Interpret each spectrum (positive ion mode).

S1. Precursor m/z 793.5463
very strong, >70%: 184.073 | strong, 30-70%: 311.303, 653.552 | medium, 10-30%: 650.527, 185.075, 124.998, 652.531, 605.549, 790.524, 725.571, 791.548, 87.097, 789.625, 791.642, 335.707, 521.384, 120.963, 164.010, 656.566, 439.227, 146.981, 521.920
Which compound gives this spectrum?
Ion formula probably C44H78N2O8P+. Confidence 0.57. Eluted at 10.5 min.
Assigned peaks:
  124.998 C4HN2O3+
  164.010 C4H7NO4P+
  311.303 C19H39N2O+
  650.527 C39H73NO4P+
  652.531 C42H70NO4+

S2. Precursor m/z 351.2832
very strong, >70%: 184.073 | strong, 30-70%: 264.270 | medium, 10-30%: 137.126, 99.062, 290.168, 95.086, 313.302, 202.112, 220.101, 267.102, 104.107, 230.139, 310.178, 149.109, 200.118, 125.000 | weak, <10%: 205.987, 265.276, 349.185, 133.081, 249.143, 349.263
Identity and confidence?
By mass alone: 104.107 C5H14NO+, 95.086 C7H11+. Eluted at 9.0 min.

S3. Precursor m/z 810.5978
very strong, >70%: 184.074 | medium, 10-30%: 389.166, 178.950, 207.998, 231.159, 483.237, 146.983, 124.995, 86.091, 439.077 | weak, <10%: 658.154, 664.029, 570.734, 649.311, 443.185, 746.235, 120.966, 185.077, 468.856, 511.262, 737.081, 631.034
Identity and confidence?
Probably PC 38:4, C46H84NO8P, as [M+H]+. Confidence 0.74. Eluted at 6.6 min.
Assigned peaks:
  146.983 C4H4O4P+
  207.998 C5H7NO6P+
  231.159 C12H23O4+

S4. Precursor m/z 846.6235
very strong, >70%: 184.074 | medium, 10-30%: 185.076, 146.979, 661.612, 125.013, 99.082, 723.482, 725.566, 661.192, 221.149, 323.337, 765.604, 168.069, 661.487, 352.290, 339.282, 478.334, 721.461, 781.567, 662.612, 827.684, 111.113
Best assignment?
C46H89NO10P+; most likely C46H88NO10P as [M+H]+. No structure assigned. Likely class: Glycerophospholipids. Confidence 0.74. Eluted at 8.1 min.
Assigned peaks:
  661.612 C43H81O4+
  725.566 C39H82O9P+
  765.604 C42H86O9P+ (C4H3NO lost)

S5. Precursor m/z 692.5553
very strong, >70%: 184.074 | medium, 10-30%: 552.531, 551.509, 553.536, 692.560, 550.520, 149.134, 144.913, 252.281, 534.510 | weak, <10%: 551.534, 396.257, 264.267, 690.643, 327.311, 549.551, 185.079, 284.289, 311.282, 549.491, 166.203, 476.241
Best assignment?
Ion formula probably C38H79NO7P+. Confidence 0.57. Eluted at 9.6 min.
Assigned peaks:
  264.267 C18H34N+
  549.491 C35H65O4+
  550.520 C35H68NO3+
  551.534 C36H71O3+
  552.531 C35H70NO3+
  692.560 C38H79NO7P+ (precursor)

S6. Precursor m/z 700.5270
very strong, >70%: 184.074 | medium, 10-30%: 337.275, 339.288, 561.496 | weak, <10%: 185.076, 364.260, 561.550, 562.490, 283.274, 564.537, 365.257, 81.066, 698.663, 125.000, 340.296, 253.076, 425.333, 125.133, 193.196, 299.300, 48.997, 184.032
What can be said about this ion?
Ion formula probably C39H75NO7P+. Likely class: Glycerophospholipids. Confidence 0.74. Eluted at 9.5 min.
Assigned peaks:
  125.000 C2H6O4P+
  125.133 C9H17+
  339.288 C21H39O3+
  561.496 C33H70O4P+
  562.490 C32H69NO4P+

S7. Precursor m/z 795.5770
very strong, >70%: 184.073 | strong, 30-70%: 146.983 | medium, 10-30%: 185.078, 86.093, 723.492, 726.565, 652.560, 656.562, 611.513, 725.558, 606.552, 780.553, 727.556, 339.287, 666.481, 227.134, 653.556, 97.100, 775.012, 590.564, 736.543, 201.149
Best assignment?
By mass alone: 97.100 C7H13+. Eluted at 10.3 min.

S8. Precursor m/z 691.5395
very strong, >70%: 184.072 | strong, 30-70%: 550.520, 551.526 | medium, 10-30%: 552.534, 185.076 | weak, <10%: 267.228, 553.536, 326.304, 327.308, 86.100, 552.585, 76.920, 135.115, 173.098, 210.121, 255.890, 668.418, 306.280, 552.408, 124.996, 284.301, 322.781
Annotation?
Ion formula probably C37H76N2O7P+. Confidence 0.50. Eluted at 8.5 min.
Assigned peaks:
  135.115 C10H15+
  306.280 C20H36NO+
  326.304 C20H40NO2+
  550.520 C35H68NO3+
  552.534 C35H70NO3+

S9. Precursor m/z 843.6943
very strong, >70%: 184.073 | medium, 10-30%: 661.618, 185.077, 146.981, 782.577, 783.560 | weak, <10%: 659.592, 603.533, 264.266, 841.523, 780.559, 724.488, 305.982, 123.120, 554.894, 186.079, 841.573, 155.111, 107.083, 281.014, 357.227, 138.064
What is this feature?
Probably PC O-40:3, C48H92NO7P, as [M+NH4]+. Confidence 0.74. Eluted at 9.4 min.
Assigned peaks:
  264.266 C18H34N+

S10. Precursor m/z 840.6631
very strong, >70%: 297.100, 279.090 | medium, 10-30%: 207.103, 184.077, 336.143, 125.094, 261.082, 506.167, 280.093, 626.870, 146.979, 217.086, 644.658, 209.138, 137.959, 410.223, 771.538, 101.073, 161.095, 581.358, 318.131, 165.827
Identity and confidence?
Ion formula probably C48H90NO10+. A better scan would help confirm this. Eluted at 12.4 min.

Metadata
Mass spectrometer: maXis
Run type: blank
Study: 3D WinCF Tubes
